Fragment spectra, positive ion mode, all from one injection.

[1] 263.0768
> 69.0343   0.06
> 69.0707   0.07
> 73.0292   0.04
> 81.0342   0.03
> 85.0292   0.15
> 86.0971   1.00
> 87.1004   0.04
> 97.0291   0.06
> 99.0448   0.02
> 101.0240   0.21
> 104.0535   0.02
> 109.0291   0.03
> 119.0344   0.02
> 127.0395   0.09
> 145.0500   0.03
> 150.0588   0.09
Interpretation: Neutral losses: C6H10O5 to 101.0240. Small ions: 127.0395 C6H7O3+, 101.0240 C4H5O3+, 97.0291 C5H5O2+, 85.0292 C4H5O2+, 69.0707 C5H9+. RT 313 s.

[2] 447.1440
> 69.0343   0.03
> 76.0223   0.06 <C2H6NS+>
> 81.0342   0.03
> 96.0451   0.08 <C5H6NO+>
> 99.0446   0.03
> 100.0222   0.15 <C4H6NS+>
> 107.0497   1.00 <C7H7O+>
> 108.0531   0.06
> 116.0169   0.06 <C4H6NOS+>
> 128.0171   0.02
> 142.0325   0.06 <C6H8NOS+>
> 143.0278   0.03
> 144.0120   0.03
> 154.0327   0.04
> 154.0500   0.05 <C7H8NO3+>
> 162.0223   0.09 <C5H8NO3S+>
> 166.0324   0.03
> 179.0490   0.11 <C5H11N2O3S+>
> 189.0333   0.14 <C6H9N2O3S+>
> 202.0537   0.03
> 203.0491   0.07 <C7H11N2O3S+>
> 245.0595   0.03
> 257.0596   0.47 <C10H13N2O4S+>
> 258.0630   0.05
> 269.0596   0.09 <C11H13N2O4S+>
> 285.0913   0.02
> 287.0699   0.04
> 305.0810   0.17 <C11H17N2O6S+>
> 323.0915   0.38 <C11H19N2O7S+>
> 324.0941   0.05
> 363.1010   0.02
> 411.1231   0.10 <C18H23N2O7S+>
> 412.1275   0.02
> 429.1328   0.09
> 430.1358   0.02
> 447.1397   0.08
Interpretation: C18H27N2O9S+; most likely C18H26N2O9S as [M+H]+. No structure assigned. Confidence 0.81. RT 315 s.

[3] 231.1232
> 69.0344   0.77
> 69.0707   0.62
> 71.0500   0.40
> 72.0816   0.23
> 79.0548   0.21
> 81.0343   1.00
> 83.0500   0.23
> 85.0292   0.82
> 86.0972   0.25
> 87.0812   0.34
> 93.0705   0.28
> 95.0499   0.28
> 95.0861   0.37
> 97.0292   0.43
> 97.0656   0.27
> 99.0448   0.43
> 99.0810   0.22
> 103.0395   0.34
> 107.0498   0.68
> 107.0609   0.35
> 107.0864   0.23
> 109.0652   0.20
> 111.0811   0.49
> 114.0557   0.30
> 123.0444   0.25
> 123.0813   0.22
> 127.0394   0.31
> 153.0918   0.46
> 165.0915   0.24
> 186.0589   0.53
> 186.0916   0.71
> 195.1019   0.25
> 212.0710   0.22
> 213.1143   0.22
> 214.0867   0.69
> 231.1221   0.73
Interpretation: Neutral losses: H2O to 213.1143, 2 H2O to 195.1019, C5H8O4 to 99.0810, C6H10O5 to 69.0707. Small ions: 153.0918 C9H13O2+, 127.0394 C6H7O3+, 123.0813 C8H11O+, 111.0811 C7H11O+, 109.0652 C7H9O+, 107.0864 C8H11+, 107.0609 C6H7N2+, 103.0395 C4H7O3+, 99.0810 C6H11O+, 99.0448 C5H7O2+, 97.0656 C6H9O+, 97.0292 C5H5O2+, 95.0861 C7H11+, 95.0499 C6H7O+, 93.0705 C7H9+, 87.0812 C5H11O+, 86.0972 C5H12N+, 85.0292 C4H5O2+, 83.0500 C5H7O+, 81.0343 C5H5O+, 79.0548 C6H7+, 72.0816 C4H10N+, 71.0500 C4H7O+, 69.0707 C5H9+. Commonly read as 86.0972 (leucine or isoleucine immonium), though other structures fit. RT 312 s.

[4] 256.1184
> 80.0503   0.40 <C5H6N+>
> 82.0658   0.06 <C5H8N+>
> 87.0448   0.45 <C4H7O2+>
> 95.0862   0.08 <C7H11+>
> 106.0657   0.14 <C7H8N+>
> 107.0501   0.07 <C7H7O+>
> 110.0608   0.10 <C6H8NO+>
> 112.0764   0.06 <C6H10NO+>
> 123.0448   0.37 <C7H7O2+>
> 131.0499   0.07 <C9H7O+>
> 136.0758   0.10 <C8H10NO+>
> 148.0761   0.35 <C9H10NO+>
> 149.0827   0.06
> 150.0920   0.23 <C9H12NO+>
> 154.0870   0.06 <C8H12NO2+>
> 166.0868   1.00 <C9H12NO2+>
> 167.0914   0.09
> 174.0919   0.12 <C11H12NO+>
> 177.0552   0.14 <C10H9O3+>
> 178.0868   0.70 <C10H12NO2+>
> 179.0899   0.08
> 192.1025   0.28 <C11H14NO2+>
> 193.0503   0.14 <C10H9O4+>
> 193.0867   0.07 <C11H13O3+>
> 194.0825   0.09 <C10H12NO3+>
> 196.0974   0.58 <C10H14NO3+>
> 197.1007   0.09
> 202.0874   0.07 <C12H12NO2+>
> 203.0349   0.06
> 208.0983   0.07 <C11H14NO3+>
> 220.0971   0.26 <C12H14NO3+>
> 221.0450   0.08
> 229.0882   0.07
> 238.1075   0.25
> 239.0836   0.07
> 256.1184   0.76 <precursor>
Interpretation: Ion formula C12H18NO5+; adduct and structure open. A better scan would help confirm this. Confidence 0.94. RT 312 s.
Structure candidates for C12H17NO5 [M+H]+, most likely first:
  Rubrobramide, CC(C)CC12NC(=O)C3(O)C(=O)CC(C)(OC13)O2, p=12%
  2-(hexa-2,4-dienoylamino)hexanedioic acid, CC=CC=CC(=O)NC(CCCC(=O)O)C(=O)O, p=5%
  something else, p=83%

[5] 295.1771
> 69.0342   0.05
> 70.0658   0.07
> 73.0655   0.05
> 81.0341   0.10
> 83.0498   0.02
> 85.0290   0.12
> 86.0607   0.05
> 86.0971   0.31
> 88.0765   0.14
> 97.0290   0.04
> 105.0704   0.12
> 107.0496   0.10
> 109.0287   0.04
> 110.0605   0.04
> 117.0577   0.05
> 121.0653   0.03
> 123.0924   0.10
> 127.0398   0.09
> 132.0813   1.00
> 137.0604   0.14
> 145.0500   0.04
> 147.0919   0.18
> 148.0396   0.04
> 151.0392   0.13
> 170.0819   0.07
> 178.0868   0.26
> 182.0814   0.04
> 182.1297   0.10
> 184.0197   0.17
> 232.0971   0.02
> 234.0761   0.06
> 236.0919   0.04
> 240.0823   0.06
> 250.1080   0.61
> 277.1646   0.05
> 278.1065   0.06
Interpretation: Ranked ion formulas (unconfirmed): C14H23N4O3+, score 0.85. If right, neutral C14H22N4O3, [M+H]+. Under C14H23N4O3+: fragment formulas: 182.1297 C9H16N3O+, 182.0814 C9H12NO3+, 178.0868 C10H12NO2+, 170.0819 C8H12NO3+, 151.0392 C8H7O3+, 148.0396 C8H6NO2+, 147.0919 C9H11N2+, 137.0604 C8H9O2+, 132.0813 C9H10N+, 127.0398 C6H7O3+, 123.0924 C7H11N2+, 110.0605 C6H8NO+, 109.0287 C6H5O2+, 107.0496 C7H7O+, 105.0704 C8H9+, 97.0290 C5H5O2+, 88.0765 C4H10NO+, 86.0971 C5H12N+, 86.0607 C4H8NO+, 85.0290 C4H5O2+, 81.0341 C5H5O+, 73.0655 C4H9O+, 70.0658 C4H8N+, 69.0342 C4H5O+. RT 313 s.

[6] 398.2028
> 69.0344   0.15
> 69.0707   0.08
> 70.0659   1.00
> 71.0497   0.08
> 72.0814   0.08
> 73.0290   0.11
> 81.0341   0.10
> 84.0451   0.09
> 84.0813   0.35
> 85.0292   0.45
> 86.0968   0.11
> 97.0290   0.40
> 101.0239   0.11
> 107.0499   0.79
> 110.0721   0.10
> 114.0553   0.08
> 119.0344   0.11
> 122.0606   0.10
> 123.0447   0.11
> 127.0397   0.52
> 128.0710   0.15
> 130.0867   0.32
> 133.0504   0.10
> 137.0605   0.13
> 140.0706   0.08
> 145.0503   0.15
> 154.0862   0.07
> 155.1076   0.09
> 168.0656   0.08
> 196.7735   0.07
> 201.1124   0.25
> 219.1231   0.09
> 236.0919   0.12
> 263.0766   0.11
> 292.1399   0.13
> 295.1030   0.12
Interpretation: Small ions: 155.1076 C9H15O2+, 145.0503 C6H9O4+, 137.0605 C8H9O2+, 133.0504 C5H9O4+, 130.0867 C6H12NO2+, 128.0710 C6H10NO2+, 127.0397 C6H7O3+, 123.0447 C7H7O2+, 122.0606 C7H8NO+, 119.0344 C4H7O4+, 114.0553 C5H8NO2+, 110.0721 C5H8N3+, 107.0499 C7H7O+, 101.0239 C4H5O3+, 97.0290 C5H5O2+, 86.0968 C5H12N+, 85.0292 C4H5O2+, 84.0813 C5H10N+, 84.0451 C4H6NO+, 81.0341 C5H5O+, 73.0290 C3H5O2+, 72.0814 C4H10N+, 71.0497 C4H7O+, 70.0659 C4H8N+, 69.0707 C5H9+. Commonly read as 84.0813 (lysine or pipecolate immonium), 70.0659 (proline immonium), though other structures fit. RT 316 s.

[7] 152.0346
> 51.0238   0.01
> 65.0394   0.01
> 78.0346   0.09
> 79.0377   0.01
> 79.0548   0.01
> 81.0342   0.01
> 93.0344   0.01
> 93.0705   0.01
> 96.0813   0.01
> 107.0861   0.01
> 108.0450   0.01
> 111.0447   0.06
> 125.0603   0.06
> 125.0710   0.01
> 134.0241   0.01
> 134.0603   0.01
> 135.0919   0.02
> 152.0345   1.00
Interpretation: Tentative composition C7H6NO3+. RT 312 s.

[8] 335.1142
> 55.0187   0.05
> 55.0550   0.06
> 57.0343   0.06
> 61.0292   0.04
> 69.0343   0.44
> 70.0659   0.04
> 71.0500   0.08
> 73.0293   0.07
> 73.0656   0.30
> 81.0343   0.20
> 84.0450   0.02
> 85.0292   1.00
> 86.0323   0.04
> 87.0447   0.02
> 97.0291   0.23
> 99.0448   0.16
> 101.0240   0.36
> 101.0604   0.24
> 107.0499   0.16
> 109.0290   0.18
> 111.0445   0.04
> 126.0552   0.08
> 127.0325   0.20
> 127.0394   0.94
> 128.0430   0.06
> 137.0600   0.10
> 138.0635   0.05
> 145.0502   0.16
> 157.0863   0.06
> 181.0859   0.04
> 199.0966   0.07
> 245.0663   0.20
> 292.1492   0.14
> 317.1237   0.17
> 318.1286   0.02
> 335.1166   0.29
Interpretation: Small ions: 157.0863 C8H13O3+, 145.0502 C6H9O4+, 127.0394 C6H7O3+, 126.0552 C6H8NO2+, 109.0290 C6H5O2+, 107.0499 C7H7O+, 101.0604 C5H9O2+, 101.0240 C4H5O3+, 99.0448 C5H7O2+, 97.0291 C5H5O2+, 85.0292 C4H5O2+, 81.0343 C5H5O+, 73.0656 C4H9O+, 73.0293 C3H5O2+, 69.0343 C4H5O+, 57.0343 C3H5O+. Ranked ion formulas (unconfirmed): C18H15N4O3+, score 0.34. RT 314 s.

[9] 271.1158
> 70.0658   0.03
> 81.0341   0.03 <C5H5O+>
> 81.0707   0.01
> 83.0499   0.01
> 84.0813   0.01
> 87.0448   0.04 <C4H7O2+>
> 91.0550   0.01
> 95.0862   0.01
> 98.0609   0.04
> 107.0498   0.42 <C7H7O+>
> 109.0290   0.01
> 121.0653   0.01
> 126.0551   0.01
> 127.0393   0.01
> 137.0604   0.04 <C8H9O2+>
> 143.0704   0.02 <C7H11O3+>
> 149.0604   0.01
> 158.0602   0.01
> 163.0753   0.02 <C10H11O2+>
> 166.0867   0.28
> 186.0920   0.08
> 189.1024   0.01
> 198.1131   0.03
> 201.0379   0.09 <C6H10NaO6+>
> 203.0538   0.05 <C6H12NaO6+>
> 207.0651   0.01
> 209.0816   0.01
> 224.0917   0.01
> 254.1030   0.02
> 271.1158   1.00 <precursor>
Interpretation: Tentative composition C11H20NaO6+. Confidence 0.65. RT 312 s.

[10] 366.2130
> 58.0660   0.08 <C3H8N+>
> 69.0343   0.15 <C4H5O+>
> 69.0705   0.05 <C5H9+>
> 81.0343   0.08 <C5H5O+>
> 85.0291   0.41 <C4H5O2+>
> 86.0974   0.07 <C5H12N+>
> 97.0291   0.12 <C5H5O2+>
> 99.0450   0.05 <C5H7O2+>
> 109.0292   0.09 <C6H5O2+>
> 118.0655   0.05 <C8H8N+>
> 126.1283   0.23 <C8H16N+>
> 127.0396   0.15 <C6H7O3+>
> 130.0656   0.09 <C9H8N+>
> 132.0814   0.06 <C9H10N+>
> 144.0811   0.32 <C10H10N+>
> 144.1387   0.81 <C8H18NO+>
> 145.0502   0.05 <C6H9O4+>
> 145.1421   0.09
> 146.0604   0.24 <C9H8NO+>
> 156.0809   0.10 <C11H10N+>
> 168.0813   0.05 <C12H10N+>
> 186.1492   0.08 <C10H20NO2+>
> 187.0608   0.18 <C8H11O5+>
> 188.0710   0.29 <C11H10NO2+>
> 204.1600   1.00 <C10H22NO3+>
> 205.0714   0.06 <C8H13O6+>
> 205.1636   0.16
> 217.0977   0.09
> 229.0975   0.21
> 258.1131   0.05
> 276.1241   0.05
> 303.1357   0.04
> 331.1334   0.06
> 332.1148   0.09
> 349.1404   0.44
> 366.2132   0.55 <precursor>
Interpretation: Tentative composition C16H32NO8+. This ion alone may not settle the call. Confidence 0.51. RT 315 s.

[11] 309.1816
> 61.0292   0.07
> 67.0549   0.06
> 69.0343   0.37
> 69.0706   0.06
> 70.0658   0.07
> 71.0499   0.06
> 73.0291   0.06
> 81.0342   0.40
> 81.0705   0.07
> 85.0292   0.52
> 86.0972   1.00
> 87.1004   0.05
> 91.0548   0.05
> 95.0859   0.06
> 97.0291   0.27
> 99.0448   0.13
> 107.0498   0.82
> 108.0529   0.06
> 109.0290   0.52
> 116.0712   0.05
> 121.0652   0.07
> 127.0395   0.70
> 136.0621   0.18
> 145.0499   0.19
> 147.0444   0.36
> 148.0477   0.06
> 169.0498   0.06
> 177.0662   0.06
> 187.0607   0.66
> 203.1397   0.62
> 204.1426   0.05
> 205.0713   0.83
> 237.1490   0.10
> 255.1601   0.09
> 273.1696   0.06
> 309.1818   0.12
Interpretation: Small ions: 136.0621 C5H6N5+, 127.0395 C6H7O3+, 121.0652 C8H9O+, 109.0290 C6H5O2+, 107.0498 C7H7O+, 99.0448 C5H7O2+, 97.0291 C5H5O2+, 95.0859 C7H11+, 86.0972 C5H12N+, 85.0292 C4H5O2+, 81.0705 C6H9+, 81.0342 C5H5O+, 73.0291 C3H5O2+, 71.0499 C4H7O+, 70.0658 C4H8N+, 69.0706 C5H9+, 69.0343 C4H5O+, 67.0549 C5H7+, 61.0292 C2H5O2+. Commonly read as 136.0621 (protonated adenine), 86.0972 (leucine or isoleucine immonium), though other structures fit. RT 313 s.

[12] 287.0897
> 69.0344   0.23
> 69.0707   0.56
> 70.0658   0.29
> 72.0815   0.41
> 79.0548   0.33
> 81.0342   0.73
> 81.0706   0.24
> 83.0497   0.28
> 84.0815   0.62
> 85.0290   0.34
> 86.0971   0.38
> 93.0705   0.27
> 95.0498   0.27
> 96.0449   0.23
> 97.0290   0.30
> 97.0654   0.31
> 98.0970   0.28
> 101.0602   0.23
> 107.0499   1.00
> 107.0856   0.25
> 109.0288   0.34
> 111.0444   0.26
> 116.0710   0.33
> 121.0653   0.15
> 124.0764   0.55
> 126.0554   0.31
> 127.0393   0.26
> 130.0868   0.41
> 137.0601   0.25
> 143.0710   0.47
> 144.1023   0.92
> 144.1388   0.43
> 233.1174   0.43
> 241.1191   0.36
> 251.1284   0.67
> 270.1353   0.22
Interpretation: Small ions: 144.1023 C7H14NO2+, 143.0710 C7H11O3+, 130.0868 C6H12NO2+, 127.0393 C6H7O3+, 126.0554 C6H8NO2+, 124.0764 C7H10NO+, 121.0653 C8H9O+, 116.0710 C5H10NO2+, 111.0444 C6H7O2+, 109.0288 C6H5O2+, 107.0856 C8H11+, 107.0499 C7H7O+, 101.0602 C5H9O2+, 98.0970 C6H12N+, 97.0654 C6H9O+, 97.0290 C5H5O2+, 96.0449 C5H6NO+, 95.0498 C6H7O+, 93.0705 C7H9+, 86.0971 C5H12N+, 85.0290 C4H5O2+, 84.0815 C5H10N+, 83.0497 C5H7O+, 81.0706 C6H9+, 81.0342 C5H5O+, 79.0548 C6H7+, 72.0815 C4H10N+, 70.0658 C4H8N+, 69.0707 C5H9+. Commonly read as 86.0971 (leucine or isoleucine immonium), 84.0815 (lysine or pipecolate immonium), 70.0658 (proline immonium), though other structures fit. RT 314 s.

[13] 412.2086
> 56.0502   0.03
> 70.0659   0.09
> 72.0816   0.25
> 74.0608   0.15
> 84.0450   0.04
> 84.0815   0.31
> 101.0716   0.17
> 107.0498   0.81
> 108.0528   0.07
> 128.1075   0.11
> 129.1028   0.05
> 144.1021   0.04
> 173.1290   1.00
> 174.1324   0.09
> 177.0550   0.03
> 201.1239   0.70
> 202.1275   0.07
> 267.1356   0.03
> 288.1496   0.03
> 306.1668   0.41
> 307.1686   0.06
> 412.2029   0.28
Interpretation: Ranked ion formulas (unconfirmed): C19H30N3O7+, score 0.57. If right, neutral C19H29N3O7, [M+H]+. Under C19H30N3O7+: peaks explained: 306.1668 C12H24N3O6+, 201.1239 C9H17N2O3+, 173.1290 C8H17N2O2+, 144.1021 C7H14NO2+, 129.1028 C6H13N2O+, 128.1075 C7H14NO+, 107.0498 C7H7O+, 101.0716 C4H9N2O+, 84.0815 C5H10N+, 74.0608 C3H8NO+, 72.0816 C4H10N+, 70.0659 C4H8N+. RT 315 s.

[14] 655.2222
> 70.0659   0.02
> 85.0292   0.02 <C4H5O2+>
> 86.0607   0.02
> 86.0971   0.01
> 127.0393   0.01
> 139.0675   0.01
> 205.0477   0.54 <C9H10NaO4+>
> 206.0511   0.05
> 218.0557   0.02
> 219.0626   0.02
> 263.1089   0.02
> 266.0780   0.09 <C11H15NaO6+•>
> 279.0846   0.02
> 381.1184   0.08 <C16H22NaO9+>
> 395.1318   0.10
> 396.1343   0.02
> 457.4963   0.01
> 493.1706   0.24 <C22H30NaO11+>
> 494.1728   0.06
> 655.2219   1.00 <precursor>
Interpretation: C28H40NaO16+; most likely C28H40O16 as [M+Na]+. No structure assigned. Confidence 0.90. RT 316 s.

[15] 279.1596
> 57.0708   0.12 <C4H9+>
> 70.0658   0.04
> 72.0450   0.03
> 84.0816   0.03
> 85.0292   0.03
> 86.0970   0.04
> 107.0493   0.05 <C7H7O+>
> 121.0651   0.08 <C8H9O+>
> 126.0918   0.07
> 127.0394   0.04
> 136.0759   0.03
> 137.0601   0.12 <C8H9O2+>
> 143.1181   0.06
> 149.0238   1.00 <C8H5O3+>
> 150.0272   0.11
> 154.0870   0.05
> 164.1073   0.05
> 167.0339   0.04 <C8H7O4+>
> 244.0974   0.05
> 261.1236   0.04
> 262.1070   0.08
Interpretation: C16H23O4+; most likely C16H22O4 as [M+H]+. No structure assigned. Class: Benzene and substituted derivatives. Confidence 0.90. RT 311 s.
Structure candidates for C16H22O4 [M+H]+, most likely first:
  Diisobutyl phthalate, CC(C)COC(=O)c1ccccc1C(=O)OCC(C)C, p=9%
  Octyl hydrogen phthalate, CCCCCCCCOC(=O)c1ccccc1C(=O)O, p=8%
  Dibutyl phthalate, CCCCOC(=O)c1ccccc1C(=O)OCCCC, p=7%
  something else, p=76%

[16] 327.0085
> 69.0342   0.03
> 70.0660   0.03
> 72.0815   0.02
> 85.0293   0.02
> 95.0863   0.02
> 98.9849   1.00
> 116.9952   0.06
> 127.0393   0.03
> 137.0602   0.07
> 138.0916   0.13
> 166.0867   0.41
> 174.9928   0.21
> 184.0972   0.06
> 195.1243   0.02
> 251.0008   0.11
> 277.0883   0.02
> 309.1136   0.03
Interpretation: C9H19Cl3O4P+; most likely C9H18Cl3O4P as [M+H]+. No structure assigned. RT 316 s.

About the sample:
Sample origin: Cyrtopodium glutiniferum
Mass spectrometer: Q Exactive Plus
Preparation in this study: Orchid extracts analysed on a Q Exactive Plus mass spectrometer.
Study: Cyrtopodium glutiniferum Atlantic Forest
